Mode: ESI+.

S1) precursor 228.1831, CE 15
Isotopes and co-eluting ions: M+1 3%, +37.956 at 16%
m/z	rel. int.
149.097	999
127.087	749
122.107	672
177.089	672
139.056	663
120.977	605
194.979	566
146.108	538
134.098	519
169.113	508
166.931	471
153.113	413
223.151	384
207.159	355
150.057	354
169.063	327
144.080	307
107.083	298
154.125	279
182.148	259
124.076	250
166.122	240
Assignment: Not annotated. Elutes at 17.3 min.

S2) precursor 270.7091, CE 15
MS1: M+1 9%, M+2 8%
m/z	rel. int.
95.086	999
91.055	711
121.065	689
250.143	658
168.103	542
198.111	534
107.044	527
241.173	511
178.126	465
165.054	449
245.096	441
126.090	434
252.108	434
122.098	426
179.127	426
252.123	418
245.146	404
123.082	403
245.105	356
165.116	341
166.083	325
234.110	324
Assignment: Not annotated. Elutes at 17.3 min.

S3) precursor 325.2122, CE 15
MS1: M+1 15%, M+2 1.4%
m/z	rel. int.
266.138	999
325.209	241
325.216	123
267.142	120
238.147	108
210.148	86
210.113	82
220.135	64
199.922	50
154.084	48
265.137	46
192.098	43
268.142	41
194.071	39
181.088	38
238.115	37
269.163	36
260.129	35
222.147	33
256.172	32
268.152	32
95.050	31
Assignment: Mass differences fit C3H9N to 266.138. Formula candidates: C17H29N2O4+ (score 0.79, explains 55%). The first would be C17H28N2O4 as [M+H]+. If C17H29N2O4+: peaks explained: 266.138 C14H20NO4+, 210.148 C12H20NO2+, 210.113 C11H16NO3+, 154.084 C8H12NO2+. Elutes at 17.4 min.

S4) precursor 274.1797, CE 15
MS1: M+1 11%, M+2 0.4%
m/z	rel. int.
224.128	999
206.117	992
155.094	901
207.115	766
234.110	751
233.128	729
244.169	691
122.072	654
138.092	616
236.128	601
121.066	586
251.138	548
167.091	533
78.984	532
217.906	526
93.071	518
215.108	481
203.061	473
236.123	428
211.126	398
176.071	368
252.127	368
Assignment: Mass differences fit CH2O to 244.169, C3H9N to 215.108, C5H8 to 206.117. Low-mass fragments fit 93.071 C7H9+. Elutes at 17.3 min.

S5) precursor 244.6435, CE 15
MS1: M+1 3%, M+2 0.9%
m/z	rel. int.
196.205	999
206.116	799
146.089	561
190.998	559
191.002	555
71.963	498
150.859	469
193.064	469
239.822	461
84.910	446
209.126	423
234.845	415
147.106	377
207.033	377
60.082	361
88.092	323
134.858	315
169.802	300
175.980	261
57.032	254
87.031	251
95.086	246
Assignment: No annotation. Elutes at 17.4 min.

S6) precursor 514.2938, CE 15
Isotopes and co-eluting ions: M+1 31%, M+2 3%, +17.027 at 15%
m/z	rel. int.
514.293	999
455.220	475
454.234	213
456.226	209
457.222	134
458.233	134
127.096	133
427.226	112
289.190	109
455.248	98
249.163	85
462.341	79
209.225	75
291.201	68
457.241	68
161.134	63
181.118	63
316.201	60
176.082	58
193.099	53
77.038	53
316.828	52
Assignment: Mass differences fit C4H8 to 458.233, C3H9N to 455.220. Elutes at 17.3 min.

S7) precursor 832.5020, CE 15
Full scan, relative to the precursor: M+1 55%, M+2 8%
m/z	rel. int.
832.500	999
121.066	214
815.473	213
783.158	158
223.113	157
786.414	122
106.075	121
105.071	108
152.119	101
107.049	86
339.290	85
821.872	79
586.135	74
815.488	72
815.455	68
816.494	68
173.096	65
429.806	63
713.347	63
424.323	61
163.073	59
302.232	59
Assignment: Mass differences fit NH3 to 815.473. Elutes at 17.3 min.

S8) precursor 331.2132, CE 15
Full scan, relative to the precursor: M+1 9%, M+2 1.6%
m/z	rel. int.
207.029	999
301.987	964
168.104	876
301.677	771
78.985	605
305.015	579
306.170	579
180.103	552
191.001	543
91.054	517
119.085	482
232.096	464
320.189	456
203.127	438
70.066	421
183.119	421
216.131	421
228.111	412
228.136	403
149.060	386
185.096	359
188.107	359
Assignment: Low-mass fragments fit 70.066 C4H8N+. Commonly read as 70.066 (proline immonium), though other structures fit. Elutes at 17.4 min.

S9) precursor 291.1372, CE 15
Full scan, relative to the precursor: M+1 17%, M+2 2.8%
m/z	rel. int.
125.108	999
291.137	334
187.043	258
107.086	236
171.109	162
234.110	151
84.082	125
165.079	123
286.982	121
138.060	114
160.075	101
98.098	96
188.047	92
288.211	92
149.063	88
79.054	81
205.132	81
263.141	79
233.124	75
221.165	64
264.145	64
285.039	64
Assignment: Low-mass fragments fit 125.108 C7H13N2+, 107.086 C8H11+, 98.098 C6H12N+, 84.082 C5H10N+. Elutes at 17.3 min.

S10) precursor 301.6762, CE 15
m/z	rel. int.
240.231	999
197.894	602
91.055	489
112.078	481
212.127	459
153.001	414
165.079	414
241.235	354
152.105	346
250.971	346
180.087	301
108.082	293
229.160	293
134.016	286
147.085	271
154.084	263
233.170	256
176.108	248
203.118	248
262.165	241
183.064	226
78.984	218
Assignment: No annotation. The spectrum may be mixed. Elutes at 17.4 min.

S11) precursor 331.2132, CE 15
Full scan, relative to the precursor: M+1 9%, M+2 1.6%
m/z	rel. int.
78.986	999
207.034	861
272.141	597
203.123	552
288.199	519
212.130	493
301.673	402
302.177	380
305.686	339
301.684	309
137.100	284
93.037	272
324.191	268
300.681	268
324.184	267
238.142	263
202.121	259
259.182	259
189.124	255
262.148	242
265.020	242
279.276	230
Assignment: Mass differences fit C3H9N to 272.141. Elutes at 17.4 min.

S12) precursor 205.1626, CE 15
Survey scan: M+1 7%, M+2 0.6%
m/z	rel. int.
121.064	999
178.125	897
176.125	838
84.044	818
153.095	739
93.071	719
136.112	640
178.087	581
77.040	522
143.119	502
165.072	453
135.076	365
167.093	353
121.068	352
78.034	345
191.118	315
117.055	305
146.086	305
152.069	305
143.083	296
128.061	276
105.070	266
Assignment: Unknown. Elutes at 17.3 min.

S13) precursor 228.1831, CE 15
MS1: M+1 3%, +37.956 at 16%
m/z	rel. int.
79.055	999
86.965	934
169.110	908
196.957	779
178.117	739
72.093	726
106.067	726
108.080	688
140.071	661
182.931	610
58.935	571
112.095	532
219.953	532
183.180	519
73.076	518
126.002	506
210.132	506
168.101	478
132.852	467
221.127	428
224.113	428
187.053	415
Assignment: Mass differences fit C3H9N to 169.110. Low-mass fragments fit 73.076 C3H9N2+. Elutes at 17.3 min.

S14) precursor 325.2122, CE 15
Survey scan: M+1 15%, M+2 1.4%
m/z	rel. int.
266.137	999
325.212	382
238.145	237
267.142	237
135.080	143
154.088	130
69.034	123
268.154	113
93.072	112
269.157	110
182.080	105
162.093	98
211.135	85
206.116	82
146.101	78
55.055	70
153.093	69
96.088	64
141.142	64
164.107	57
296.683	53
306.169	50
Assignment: Mass differences fit C3H9N to 266.137. Low-mass fragments fit 55.055 C4H7+. Formula candidates: C17H29N2O4+ (score 0.12, explains 56%). Elutes at 17.4 min.

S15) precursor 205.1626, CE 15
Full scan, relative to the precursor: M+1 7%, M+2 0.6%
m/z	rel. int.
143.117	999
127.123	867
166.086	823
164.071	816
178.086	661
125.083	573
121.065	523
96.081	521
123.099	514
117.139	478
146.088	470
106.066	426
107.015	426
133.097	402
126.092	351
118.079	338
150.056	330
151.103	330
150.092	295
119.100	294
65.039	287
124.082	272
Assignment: Mass differences fit C3H9N to 146.088. Elutes at 17.3 min.

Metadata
Instrument: Waters SYNAPT G2-S
